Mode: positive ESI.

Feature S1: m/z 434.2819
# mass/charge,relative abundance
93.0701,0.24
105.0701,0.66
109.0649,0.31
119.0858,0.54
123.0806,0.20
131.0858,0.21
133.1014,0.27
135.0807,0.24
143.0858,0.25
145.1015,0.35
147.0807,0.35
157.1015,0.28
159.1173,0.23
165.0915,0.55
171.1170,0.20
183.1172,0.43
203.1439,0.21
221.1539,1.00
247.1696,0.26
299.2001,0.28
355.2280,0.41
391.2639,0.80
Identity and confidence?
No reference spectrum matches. Tentative formulas, best first: C25H41NO3P+, score 0.19. Small ions: 171.1170 C13H15+, 165.0915 C10H13O2+, 159.1173 C12H15+, 157.1015 C12H13+, 145.1015 C11H13+, 143.0858 C11H11+, 135.0807 C9H11O+, 133.1014 C10H13+, 131.0858 C10H11+, 123.0806 C8H11O+, 119.0858 C9H11+, 109.0649 C7H9O+, 105.0701 C8H9+, 93.0701 C7H9+. Observed at 829 s.

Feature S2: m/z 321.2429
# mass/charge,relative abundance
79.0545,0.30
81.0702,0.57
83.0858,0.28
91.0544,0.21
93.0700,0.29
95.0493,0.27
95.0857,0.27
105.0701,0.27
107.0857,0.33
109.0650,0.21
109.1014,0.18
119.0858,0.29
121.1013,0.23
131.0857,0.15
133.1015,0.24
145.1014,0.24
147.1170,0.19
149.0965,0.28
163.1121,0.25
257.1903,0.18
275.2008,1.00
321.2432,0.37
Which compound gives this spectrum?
A weak lead: FA 18:4;O ethyl ester, C20H32O3, [M+H]+. Estimated probability 0.69. Observed at 831 s.
Annotated peaks: 321.2432 C20H33O3+ (precursor); 275.2008 C18H27O2+ (loss of C2H6O); 257.1903 C18H25O+ (loss of C2H8O2); 163.1121 C11H15O+ (loss of C9H18O2); 149.0965 C10H13O+ (loss of C10H20O2); 147.1170 C11H15+ (loss of C9H18O3); 145.1014 C11H13+ (loss of C9H20O3); 133.1015 C10H13+ (loss of C10H20O3); 131.0857 C10H11+ (loss of C10H22O3); 121.1013 C9H13+; 119.0858 C9H11+; 109.1014 C8H13+; 109.0650 C7H9O+; 107.0857 C8H11+; 105.0701 C8H9+; 95.0857 C7H11+; 95.0493 C6H7O+; 93.0700 C7H9+; 91.0544 C7H7+; 83.0858 C6H11+; 81.0702 C6H9+; 79.0545 C6H7+

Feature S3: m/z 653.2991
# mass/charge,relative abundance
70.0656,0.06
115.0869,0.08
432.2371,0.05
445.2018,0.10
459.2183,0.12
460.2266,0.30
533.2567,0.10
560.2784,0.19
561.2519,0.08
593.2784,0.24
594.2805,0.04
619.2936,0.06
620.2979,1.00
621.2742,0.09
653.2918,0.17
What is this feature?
C37H41N4O7+; most likely C37H40N4O7 as [M+H]+. No structure assigned. Observed at 834 s.

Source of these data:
Organism listed for the study: Solanum lycopersicum
MS platform: Q Exactive
This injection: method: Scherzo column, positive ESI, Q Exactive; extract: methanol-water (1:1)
Study: Tomato Endophyte Positive Mode
